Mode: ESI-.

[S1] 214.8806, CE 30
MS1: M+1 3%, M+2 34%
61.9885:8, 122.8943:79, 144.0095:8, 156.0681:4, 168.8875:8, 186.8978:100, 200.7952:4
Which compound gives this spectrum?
Likely inorganic or metal-containing ion. (p = 0.80). Retention time: 713 s.

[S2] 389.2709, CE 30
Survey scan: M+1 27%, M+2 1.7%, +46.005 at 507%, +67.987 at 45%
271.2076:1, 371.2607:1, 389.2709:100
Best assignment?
Ion formula C24H37O4-; adduct and structure open. This scan alone may not settle the call. (p = 0.92). Retention time: 772 s.
Ranked candidates: Becocalcidiol, C=C1C(O)CC(=CC=C2CCCC3(C)C2CCC3C(C)CC)CC1O as [M+HCOO]-, p=0.30 | Apocholic acid, CC(CCC(=O)O)C1CCC2=C3CCC4CC(O)CCC4(C)C3CC(O)C21C as [M-H]-, p=0.13 | 3alpha,12beta-Dihydroxy-5beta-chol-6-en-24-oic Acid, CC(CCC(=O)O)C1CCC2C3C=CC4CC(O)CCC4(C)C3CC(O)C12C as [M-H]-, p=0.03 | something else, p=0.54
Annotated peaks: 271.2076 C19H27O- | 371.2607 C24H35O3- (loss of H2O) | 389.2709 precursor

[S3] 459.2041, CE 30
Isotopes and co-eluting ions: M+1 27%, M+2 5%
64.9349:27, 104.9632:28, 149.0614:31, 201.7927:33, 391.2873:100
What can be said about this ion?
Ion formula probably C25H31O8-. This scan alone may not settle the call. Retention time: 765 s.

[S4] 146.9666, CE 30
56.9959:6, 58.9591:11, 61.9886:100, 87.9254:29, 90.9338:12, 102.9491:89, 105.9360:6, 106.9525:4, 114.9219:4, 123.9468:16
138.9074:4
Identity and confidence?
Likely inorganic or metal-containing ion. (p = 0.80) The spectrum may be mixed. Retention time: 775 s.

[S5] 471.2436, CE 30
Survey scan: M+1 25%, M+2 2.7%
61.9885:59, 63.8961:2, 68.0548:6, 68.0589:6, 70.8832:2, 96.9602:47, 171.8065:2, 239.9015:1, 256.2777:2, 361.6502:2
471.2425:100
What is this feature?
Ion formula probably C24H39O7S-. Retention time: 732 s.

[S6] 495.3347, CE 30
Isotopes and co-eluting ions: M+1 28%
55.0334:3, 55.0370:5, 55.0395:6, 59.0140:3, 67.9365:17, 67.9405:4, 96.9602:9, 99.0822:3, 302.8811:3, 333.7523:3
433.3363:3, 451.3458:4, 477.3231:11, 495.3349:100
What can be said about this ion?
Ion formula probably C28H47O7-. This scan alone may not settle the call. Retention time: 770 s.

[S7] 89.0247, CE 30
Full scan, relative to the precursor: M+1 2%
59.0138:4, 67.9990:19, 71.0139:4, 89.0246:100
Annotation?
Ion C3H5O3-, likely [M-H]- of C3H6O3; structure open. Retention time: 743 s.

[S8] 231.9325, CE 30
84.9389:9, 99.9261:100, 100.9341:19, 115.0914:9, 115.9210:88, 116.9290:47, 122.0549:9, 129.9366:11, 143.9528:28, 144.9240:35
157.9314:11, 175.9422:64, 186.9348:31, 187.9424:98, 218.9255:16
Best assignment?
Likely inorganic or metal-containing ion. (p = 0.80). Retention time: 767 s.

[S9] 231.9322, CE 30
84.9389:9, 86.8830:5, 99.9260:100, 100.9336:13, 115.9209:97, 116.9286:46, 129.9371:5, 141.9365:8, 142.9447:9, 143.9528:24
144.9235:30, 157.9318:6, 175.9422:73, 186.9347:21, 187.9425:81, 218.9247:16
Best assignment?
Likely inorganic or metal-containing ion. (p = 0.80). Retention time: 720 s.

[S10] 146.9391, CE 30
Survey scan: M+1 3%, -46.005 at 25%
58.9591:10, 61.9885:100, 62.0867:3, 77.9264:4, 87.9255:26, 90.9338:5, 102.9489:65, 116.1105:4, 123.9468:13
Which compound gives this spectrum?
Likely inorganic or metal-containing ion. (p = 0.80). Retention time: 744 s.

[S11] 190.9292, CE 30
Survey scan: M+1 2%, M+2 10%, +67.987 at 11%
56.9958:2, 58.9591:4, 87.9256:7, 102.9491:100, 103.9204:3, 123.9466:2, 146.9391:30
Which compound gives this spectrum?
Likely inorganic or metal-containing ion. (p = 0.80). Retention time: 759 s.

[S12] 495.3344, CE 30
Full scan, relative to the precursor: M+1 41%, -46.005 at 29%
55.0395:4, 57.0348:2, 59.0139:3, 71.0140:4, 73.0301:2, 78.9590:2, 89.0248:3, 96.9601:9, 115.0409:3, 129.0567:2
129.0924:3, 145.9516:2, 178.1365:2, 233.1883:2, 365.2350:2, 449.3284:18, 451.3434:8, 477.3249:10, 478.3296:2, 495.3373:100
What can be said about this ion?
Precursor loses CO2 to 451.3434, CH2O2 to 449.3284. No formula scored well. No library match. Retention time: 739 s.

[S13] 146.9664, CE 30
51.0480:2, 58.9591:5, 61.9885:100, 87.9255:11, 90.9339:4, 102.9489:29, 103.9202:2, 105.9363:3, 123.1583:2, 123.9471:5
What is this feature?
Likely inorganic or metal-containing ion. This scan alone may not settle the call. (p = 0.77). Retention time: 743 s.

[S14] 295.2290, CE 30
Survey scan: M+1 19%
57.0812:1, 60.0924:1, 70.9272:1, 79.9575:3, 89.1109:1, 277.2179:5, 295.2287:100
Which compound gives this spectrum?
Ion formula probably C18H31O3-. Retention time: 790 s.

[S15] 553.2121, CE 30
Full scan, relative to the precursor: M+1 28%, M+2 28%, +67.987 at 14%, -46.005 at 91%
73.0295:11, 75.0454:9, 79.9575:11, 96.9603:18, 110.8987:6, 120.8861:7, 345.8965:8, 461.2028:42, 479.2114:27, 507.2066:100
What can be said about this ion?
Precursor loses CH2O2 to 507.2066, C2H2O3 to 479.2114. No formula scored well. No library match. Retention time: 736 s.

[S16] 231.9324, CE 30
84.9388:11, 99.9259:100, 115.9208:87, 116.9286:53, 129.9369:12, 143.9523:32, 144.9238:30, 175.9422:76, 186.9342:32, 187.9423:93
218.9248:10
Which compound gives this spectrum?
Likely inorganic or metal-containing ion. (p = 0.80). Retention time: 751 s.

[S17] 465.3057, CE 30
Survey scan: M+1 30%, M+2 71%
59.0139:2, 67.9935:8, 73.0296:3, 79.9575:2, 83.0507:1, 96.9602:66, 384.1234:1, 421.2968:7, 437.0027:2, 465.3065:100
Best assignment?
[M-H]- of C27H46O4S; probably cholesterol sulfate, CC(C)CCCC(C)C1CCC2C3CC=C4CC(OS(=O)(=O)O)CCC4(C)C3CCC12C or a near isomer. Likely class: Steroids and steroid derivatives. (p = 0.79). Retention time: 728 s.
Ranked candidates for C27H46O4S [M-H]-: cholesterol sulfate, CC(C)CCCC(C)C1CCC2C3CC=C4CC(OS(=O)(=O)O)CCC4(C)C3CCC12C, p=0.21 | CC(CCC(C)(C)C)C1CCC2C3CC=C4CC(OS(=O)(=O)O)CCC4(C)C3CCC12C, p=0.03 | something else, p=0.76
Annotated peaks: 73.0296 C3H5O2- | 96.9602 HO4S- | 465.3065 precursor

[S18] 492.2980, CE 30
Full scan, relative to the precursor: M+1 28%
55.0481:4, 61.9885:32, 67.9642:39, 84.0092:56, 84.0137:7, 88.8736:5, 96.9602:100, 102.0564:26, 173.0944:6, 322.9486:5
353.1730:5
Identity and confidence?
Ion formula probably C27H42NO7-. Another ion of the same compound would help confirm this. Retention time: 721 s.

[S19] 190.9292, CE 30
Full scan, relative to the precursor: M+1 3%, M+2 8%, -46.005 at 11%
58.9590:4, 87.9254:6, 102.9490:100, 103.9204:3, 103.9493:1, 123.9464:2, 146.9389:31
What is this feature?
Likely inorganic or metal-containing ion. (p = 0.80). Retention time: 743 s.

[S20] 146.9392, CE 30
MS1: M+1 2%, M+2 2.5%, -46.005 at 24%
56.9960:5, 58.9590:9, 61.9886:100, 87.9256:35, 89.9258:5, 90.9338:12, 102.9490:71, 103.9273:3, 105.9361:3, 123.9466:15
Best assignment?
Likely inorganic or metal-containing ion. (p = 0.80). Retention time: 776 s.

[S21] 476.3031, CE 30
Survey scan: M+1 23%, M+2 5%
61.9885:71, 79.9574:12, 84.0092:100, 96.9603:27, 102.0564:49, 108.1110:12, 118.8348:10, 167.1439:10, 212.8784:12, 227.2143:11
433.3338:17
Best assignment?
Ion formula probably C27H42NO6-. Another ion of the same compound would help confirm this. (p = 0.67). Retention time: 756 s.
Annotated peaks: 84.0092 C3H2NO2- | 102.0564 C4H8NO2- | 167.1439 C11H19O-

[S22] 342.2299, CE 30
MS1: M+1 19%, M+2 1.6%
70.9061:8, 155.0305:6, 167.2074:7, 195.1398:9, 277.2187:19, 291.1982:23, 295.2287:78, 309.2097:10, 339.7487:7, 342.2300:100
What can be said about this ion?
Ranked ion formulas (unconfirmed): C18H32NO5-, score 0.38. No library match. Retention time: 777 s.

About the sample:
MS platform: Thermo Scientific Q Exactive Plus
Accession: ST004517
